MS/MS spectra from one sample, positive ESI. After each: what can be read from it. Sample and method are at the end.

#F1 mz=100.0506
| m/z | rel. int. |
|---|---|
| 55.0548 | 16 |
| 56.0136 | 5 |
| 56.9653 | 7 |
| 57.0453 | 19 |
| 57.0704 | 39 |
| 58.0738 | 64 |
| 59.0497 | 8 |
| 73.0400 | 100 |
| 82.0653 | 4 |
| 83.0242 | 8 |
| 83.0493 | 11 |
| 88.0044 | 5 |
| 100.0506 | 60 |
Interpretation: Neutral losses: HCN to 73.0400, HNCO to 57.0453. Ion C3H6N3O+, likely [M+H]+ of C3H5N3O; structure open. RT = 79 s

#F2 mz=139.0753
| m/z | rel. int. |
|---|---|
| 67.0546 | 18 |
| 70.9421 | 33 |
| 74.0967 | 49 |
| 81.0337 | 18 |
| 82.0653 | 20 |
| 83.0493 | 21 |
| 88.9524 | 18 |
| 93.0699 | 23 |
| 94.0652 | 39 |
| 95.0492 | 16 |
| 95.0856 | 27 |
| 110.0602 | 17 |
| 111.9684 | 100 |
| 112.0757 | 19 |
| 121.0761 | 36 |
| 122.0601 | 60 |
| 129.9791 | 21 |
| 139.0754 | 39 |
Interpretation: Neutral losses: CO2 to 95.0856, CH2O2 to 93.0699. Ion C8H11O2+, likely [M+H]+ of C8H10O2; structure open. Some main peaks are unassigned, so the spectrum may be mixed. RT = 83 s

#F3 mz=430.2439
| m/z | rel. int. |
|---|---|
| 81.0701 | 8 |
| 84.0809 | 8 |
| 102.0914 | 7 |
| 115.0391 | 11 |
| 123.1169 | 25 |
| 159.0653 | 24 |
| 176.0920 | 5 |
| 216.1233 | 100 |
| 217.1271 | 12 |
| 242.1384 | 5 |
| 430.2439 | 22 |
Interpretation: [M+H]+ of C21H35NO8, probably COC(=O)CCC(=O)OCCN1C(C)(C)CC(OC(=O)CCC(=O)OC)CC1(C)C. Likely class: Carboxylic acids and derivatives. (p = 0.78). RT = 88 s.
Structure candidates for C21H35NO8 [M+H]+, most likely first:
- COC(=O)CCC(=O)OCCN1C(C)(C)CC(OC(=O)CCC(=O)OC)CC1(C)C: 78%
- something else: 22%

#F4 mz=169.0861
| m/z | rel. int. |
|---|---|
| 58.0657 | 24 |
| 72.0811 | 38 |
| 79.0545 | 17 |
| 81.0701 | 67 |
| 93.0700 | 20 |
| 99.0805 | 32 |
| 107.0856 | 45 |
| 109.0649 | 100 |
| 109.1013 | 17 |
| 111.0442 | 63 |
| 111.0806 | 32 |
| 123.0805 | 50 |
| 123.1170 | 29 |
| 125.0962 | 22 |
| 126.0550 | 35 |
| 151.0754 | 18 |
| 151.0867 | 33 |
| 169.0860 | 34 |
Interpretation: Neutral losses: H2O to 151.0754, CO2 to 125.0962, CH2O2 to 123.0805, C2H4O2 to 109.0649. Ion C9H13O3+, likely [M+H]+ of C9H12O3; structure open. (p = 0.77). RT = 81 s

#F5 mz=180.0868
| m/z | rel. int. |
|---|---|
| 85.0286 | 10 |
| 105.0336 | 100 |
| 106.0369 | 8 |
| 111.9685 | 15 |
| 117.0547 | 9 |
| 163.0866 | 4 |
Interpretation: Ion C6H14NO5+, likely [M+NH4]+ of C6H10O5; structure open. Some main peaks are unassigned, so the spectrum may be mixed. RT = 75 s

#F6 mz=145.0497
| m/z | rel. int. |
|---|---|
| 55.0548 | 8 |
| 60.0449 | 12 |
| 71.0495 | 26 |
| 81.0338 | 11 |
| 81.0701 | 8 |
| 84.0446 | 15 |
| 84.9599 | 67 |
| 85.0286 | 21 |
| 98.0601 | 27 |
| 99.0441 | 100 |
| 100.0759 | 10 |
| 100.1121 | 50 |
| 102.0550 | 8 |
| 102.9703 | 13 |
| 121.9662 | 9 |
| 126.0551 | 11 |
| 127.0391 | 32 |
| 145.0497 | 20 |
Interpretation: Neutral losses: H2O to 127.0391, CH2O2 to 99.0441, C2H4O2 to 85.0286, C2H2O3 to 71.0495. The ion is C6H9O4+. RT = 94 s

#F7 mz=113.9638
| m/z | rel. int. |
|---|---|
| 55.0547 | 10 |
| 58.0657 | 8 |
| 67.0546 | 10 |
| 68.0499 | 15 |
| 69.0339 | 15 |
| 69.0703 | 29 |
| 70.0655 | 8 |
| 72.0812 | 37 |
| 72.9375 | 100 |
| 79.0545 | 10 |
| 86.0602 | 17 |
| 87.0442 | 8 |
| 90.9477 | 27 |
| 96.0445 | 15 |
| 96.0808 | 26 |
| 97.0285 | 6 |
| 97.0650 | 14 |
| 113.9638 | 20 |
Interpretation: Probably not a sample metabolite as such: iron adduct ion, FeC2H4NO+. This scan alone may not settle the call. (p = 0.95). RT = 75 s

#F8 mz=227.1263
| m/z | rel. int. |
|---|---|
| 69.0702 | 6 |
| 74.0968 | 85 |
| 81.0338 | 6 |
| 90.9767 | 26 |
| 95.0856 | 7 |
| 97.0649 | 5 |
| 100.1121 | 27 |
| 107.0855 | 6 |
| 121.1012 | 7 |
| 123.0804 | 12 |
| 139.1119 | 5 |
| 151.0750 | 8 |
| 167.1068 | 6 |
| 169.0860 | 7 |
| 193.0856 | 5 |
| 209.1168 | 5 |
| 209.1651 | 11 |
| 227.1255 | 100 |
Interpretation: Tentative composition C10H20NaO4+. The call may need more than this one scan. Some main peaks are unassigned, so the spectrum may be mixed. RT = 80 s

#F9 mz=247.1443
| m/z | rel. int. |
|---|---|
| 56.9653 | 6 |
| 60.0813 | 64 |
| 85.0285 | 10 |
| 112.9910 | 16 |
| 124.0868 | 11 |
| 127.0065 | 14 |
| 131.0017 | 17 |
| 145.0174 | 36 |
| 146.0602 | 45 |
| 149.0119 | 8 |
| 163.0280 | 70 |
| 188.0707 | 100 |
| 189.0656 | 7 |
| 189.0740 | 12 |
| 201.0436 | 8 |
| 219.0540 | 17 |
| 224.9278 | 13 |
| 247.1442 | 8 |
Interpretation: Neutral losses: C3H9N to 188.0707. [M]+ of C14H19N2O2; best candidate, uncertain: Hypaphorine, C[N+](C)(C)C(Cc1c[nH]c2ccccc12)C(=O)O. (p = 0.70). RT = 69 s.
Structure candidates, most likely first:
- Hypaphorine, C[N+](C)(C)C(Cc1c[nH]c2ccccc12)C(=O)O as [M]+: 70%
- 3-(1H-indol-3-yl)-2-(propylamino)propanoic acid, CCCNC(Cc1c[nH]c2ccccc12)C(=O)O as [M+H]+: 3%
- something else: 27%

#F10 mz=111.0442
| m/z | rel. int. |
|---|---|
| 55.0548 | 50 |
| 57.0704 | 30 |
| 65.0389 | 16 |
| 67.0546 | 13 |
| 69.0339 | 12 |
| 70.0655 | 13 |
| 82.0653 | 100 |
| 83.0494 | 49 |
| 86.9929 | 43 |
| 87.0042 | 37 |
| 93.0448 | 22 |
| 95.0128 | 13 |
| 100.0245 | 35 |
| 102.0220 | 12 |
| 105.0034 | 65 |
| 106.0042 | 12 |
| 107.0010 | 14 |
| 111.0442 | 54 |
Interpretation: Neutral losses: CO to 83.0494, C2H2O to 69.0339, CO2 to 67.0546, CH2O2 to 65.0389. Small ions: 95.0128 C5H3O2+, 83.0494 C5H7O+, 69.0339 C4H5O+, 67.0546 C5H7+, 65.0389 C5H5+. Formula: undetermined. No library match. RT = 88 s

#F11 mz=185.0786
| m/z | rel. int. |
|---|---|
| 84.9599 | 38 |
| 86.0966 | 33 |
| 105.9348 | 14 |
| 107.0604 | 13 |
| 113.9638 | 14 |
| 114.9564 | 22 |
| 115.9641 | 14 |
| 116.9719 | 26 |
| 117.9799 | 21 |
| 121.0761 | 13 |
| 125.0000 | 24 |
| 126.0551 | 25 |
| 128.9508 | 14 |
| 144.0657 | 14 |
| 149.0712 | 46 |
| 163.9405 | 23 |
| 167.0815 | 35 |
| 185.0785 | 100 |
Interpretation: Small ions: 144.0657 C6H10NO3+, 126.0551 C6H8NO2+, 121.0761 C7H9N2+, 107.0604 C6H7N2+. Formula: undetermined. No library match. RT = 70 s

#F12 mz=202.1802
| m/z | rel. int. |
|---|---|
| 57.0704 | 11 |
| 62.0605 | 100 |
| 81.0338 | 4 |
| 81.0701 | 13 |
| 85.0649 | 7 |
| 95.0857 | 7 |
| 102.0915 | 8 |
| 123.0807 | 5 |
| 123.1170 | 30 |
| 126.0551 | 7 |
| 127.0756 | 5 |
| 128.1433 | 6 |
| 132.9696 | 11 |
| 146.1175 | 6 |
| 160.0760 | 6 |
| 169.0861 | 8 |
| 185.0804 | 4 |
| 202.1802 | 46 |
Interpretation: Ion C11H24NO2+, likely [M+H]+ of C11H23NO2; structure open. (p = 0.86). RT = 78 s.
Structure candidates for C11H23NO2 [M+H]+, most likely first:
- 4-Hydroxy-1-(2-hydroxyethyl)-2,2,6,6-tetramethylpiperidine, CC1(C)CC(O)CC(C)(C)N1CCO: 22%
- N-(2-hydroxyethyl)nonanamide, CCCCCCCCC(=O)NCCO: 7%
- something else: 71%

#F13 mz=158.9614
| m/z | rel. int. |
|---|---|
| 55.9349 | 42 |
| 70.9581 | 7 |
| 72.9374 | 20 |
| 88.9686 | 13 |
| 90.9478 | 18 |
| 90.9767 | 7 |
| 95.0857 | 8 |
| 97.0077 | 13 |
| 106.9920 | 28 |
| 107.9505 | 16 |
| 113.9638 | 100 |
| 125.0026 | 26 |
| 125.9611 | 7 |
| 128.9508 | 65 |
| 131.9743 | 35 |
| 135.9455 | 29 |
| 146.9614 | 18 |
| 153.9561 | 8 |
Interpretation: Likely inorganic or metal-containing ion. (p = 0.80). RT = 85 s

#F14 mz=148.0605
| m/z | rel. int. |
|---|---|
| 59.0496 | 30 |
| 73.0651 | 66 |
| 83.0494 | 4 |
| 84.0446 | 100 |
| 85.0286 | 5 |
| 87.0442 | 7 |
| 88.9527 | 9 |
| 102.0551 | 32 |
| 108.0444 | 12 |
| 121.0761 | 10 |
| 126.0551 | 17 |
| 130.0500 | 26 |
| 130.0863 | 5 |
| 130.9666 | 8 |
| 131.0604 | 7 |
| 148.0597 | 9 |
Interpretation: Neutral losses: H2O to 130.0500, CH2O2 to 102.0551, CH2O2 + H2O to 84.0446. [M+H]+ of C5H9NO4, probably glutamic acid, NC(CCC(=O)O)C(=O)O. Likely class: Carboxylic acids and derivatives. (p = 0.88). RT = 77 s.
Structure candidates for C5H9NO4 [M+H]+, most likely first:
- glutamic acid, NC(CCC(=O)O)C(=O)O: 88%
- something else: 12%

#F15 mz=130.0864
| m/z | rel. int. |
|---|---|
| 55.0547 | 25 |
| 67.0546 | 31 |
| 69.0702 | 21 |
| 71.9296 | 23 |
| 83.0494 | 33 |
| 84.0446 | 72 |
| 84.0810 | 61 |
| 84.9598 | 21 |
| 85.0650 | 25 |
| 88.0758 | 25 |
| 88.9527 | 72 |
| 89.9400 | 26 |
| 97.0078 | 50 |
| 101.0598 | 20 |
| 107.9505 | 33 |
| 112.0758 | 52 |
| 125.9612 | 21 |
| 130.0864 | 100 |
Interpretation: Neutral losses: H2O to 112.0758, CH3NO to 85.0650, CH2O2 to 84.0810, C2H6O to 84.0446. The ion is C6H12NO2+. (p = 1.00). RT = 79 s.
Structure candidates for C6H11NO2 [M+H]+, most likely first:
- Nipecotic acid, O=C(O)C1CCCNC1: 14%
- Isonipecotic acid, O=C(O)C1CCNCC1: 4%
- 3-ethyl-3-hydroxypyrrolidin-2-one, CCC1(O)CCNC1=O: 3%
- something else: 79%

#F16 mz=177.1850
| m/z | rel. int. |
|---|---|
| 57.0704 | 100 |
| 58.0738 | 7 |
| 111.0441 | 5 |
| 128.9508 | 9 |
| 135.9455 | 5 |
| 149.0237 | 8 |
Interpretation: Tentative composition C10H25O2+. (p = 0.71). RT = 85 s.
Structure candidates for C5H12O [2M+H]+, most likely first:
- Methyl tert-butyl ether, COC(C)(C)C: 30%
- something else: 70%

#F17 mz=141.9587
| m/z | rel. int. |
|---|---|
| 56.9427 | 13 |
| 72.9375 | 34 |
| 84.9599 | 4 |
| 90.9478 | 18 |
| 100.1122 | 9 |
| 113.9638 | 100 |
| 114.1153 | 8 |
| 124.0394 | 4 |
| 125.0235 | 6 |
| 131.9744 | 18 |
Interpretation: Likely inorganic or metal-containing ion. (p = 0.80). RT = 96 s

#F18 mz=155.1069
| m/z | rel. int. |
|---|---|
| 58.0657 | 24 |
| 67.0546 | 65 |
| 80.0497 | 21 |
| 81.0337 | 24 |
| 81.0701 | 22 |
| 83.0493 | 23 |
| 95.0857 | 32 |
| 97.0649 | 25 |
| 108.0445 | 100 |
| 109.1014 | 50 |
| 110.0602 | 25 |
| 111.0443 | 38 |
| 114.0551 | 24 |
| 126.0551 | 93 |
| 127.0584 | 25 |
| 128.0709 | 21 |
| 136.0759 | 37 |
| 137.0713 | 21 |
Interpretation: Neutral losses: CH2O2 to 109.1014, C2H4O2 to 95.0857. Ion C9H15O2+, likely [M+H]+ of C9H14O2; structure open. Some main peaks are unassigned, so the spectrum may be mixed. RT = 75 s

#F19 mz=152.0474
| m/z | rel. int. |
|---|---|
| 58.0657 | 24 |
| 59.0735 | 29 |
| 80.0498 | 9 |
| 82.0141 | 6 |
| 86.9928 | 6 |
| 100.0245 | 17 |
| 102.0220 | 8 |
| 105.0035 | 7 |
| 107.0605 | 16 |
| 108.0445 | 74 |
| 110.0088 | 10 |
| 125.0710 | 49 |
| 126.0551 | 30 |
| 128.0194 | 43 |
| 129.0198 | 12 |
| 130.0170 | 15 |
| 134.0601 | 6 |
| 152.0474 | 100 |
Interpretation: Small ions: 108.0445 C6H6NO+, 80.0498 C5H6N+, 58.0657 C3H8N+. Formula: undetermined. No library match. RT = 96 s

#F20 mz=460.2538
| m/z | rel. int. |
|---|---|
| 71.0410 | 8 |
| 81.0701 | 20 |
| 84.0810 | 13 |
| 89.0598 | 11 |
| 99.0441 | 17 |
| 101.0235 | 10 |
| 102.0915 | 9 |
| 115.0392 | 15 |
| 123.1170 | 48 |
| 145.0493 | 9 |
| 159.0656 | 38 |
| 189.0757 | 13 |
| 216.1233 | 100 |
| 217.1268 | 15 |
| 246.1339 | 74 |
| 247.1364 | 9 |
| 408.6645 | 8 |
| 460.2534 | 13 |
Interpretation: Ion C22H38NO9+, likely [M+H]+ of C22H37NO9; structure open. (p = 0.83). RT = 82 s.
Structure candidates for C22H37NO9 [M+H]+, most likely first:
- COC(=O)CCC(=O)OC1CC(C)(C)N(CCOC(=O)CCC(=O)OCCO)C(C)(C)C1 (in silico): 20%
- something else: 80%

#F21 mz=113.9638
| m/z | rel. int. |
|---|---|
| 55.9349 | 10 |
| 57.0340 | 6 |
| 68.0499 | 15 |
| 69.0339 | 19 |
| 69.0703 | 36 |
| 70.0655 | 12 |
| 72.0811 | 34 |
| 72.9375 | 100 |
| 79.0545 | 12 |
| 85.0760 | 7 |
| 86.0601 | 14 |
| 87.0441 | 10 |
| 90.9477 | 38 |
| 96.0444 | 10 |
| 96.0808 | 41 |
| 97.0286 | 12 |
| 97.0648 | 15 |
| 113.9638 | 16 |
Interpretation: Probably not a sample metabolite as such: iron adduct ion, FeC2H4NO+. (p = 0.97). RT = 99 s

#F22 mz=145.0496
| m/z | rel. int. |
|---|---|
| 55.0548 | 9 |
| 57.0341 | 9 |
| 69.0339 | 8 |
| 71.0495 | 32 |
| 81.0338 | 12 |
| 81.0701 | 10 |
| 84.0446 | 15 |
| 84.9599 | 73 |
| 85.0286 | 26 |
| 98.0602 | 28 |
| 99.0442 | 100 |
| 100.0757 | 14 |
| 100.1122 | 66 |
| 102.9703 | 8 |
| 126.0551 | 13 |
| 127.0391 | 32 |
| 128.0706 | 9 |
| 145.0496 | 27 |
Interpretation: Neutral losses: H2O to 127.0391, CH2O2 to 99.0442, C2H4O2 to 85.0286, C2H2O3 to 71.0495. The ion is C6H9O4+. RT = 73 s

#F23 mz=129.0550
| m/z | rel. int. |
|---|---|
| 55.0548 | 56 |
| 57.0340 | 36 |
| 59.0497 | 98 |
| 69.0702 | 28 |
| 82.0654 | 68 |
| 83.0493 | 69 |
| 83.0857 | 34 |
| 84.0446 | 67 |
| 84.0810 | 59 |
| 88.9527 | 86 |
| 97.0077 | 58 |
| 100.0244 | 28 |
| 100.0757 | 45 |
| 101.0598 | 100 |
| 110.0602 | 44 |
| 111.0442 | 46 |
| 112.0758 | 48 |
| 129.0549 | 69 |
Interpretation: Neutral losses: H2O to 111.0442, CO to 101.0598, CH2O2 to 83.0493, C2H2O3 to 55.0548. Small ions: 111.0442 C6H7O2+, 101.0598 C5H9O2+, 84.0446 C4H6NO+, 83.0493 C5H7O+, 69.0702 C5H9+, 59.0497 C3H7O+. Formula: undetermined. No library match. RT = 86 s

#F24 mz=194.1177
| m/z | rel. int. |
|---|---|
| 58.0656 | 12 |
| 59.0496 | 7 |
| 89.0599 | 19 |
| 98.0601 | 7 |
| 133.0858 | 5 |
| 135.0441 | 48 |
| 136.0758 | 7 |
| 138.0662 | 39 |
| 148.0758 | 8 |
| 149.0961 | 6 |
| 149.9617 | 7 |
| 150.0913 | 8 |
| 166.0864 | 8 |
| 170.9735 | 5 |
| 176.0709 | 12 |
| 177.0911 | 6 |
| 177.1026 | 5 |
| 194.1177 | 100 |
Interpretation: Neutral losses: NH3 to 177.0911, C2H4 to 166.0864, C2H6O to 148.0758, C3H9N to 135.0441. Ion C11H16NO2+, likely [M+H]+ of C11H15NO2; structure open. (p = 0.85). RT = 93 s.
Structure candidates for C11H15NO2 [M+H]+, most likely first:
- CC(N)CCc1ccc2cc1OCO2: 5%
- 1,3-Benzodioxolylbutanamine, CCC(N)Cc1ccc2c(c1)OCO2: 5%
- something else: 90%

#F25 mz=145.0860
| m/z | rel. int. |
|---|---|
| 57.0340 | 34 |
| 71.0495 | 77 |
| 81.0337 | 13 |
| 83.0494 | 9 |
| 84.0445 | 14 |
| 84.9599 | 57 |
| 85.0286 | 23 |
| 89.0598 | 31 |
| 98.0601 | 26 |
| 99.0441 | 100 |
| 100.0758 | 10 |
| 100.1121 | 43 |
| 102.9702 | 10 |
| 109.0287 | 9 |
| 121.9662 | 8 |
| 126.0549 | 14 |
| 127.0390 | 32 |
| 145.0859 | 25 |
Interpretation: Neutral losses: C2H6O to 99.0441. Ion C7H13O3+, likely [M+H]+ of C7H12O3; structure open. (p = 0.76). RT = 69 s

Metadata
Organism: Homo sapiens
Mass spectrometer: Q Exactive
Sample: material: human milk
